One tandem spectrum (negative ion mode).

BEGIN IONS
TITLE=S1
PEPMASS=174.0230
61.9883 100
89.0246 11 C3H5O3- (C3H3NS lost)
94.0180 9
99.9257 10
130.0331 19 C5H8NOS- (CO2 lost)
END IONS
Best ion formula, uncertain: C6H8NO3S-. Confidence 0.81. Retention time: 3.6 min. CE 57.

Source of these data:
Species: Homo sapiens; Rickettsia parkeri
Mass spectrometer: Thermo Q Exactive HF hybrid Orbitrap
Run details: time: 4 days; material: A549 cells; treatment: Rickettsia parkeri infection; strain: A549; genotype: Rickettsia parkeri & human
Dataset: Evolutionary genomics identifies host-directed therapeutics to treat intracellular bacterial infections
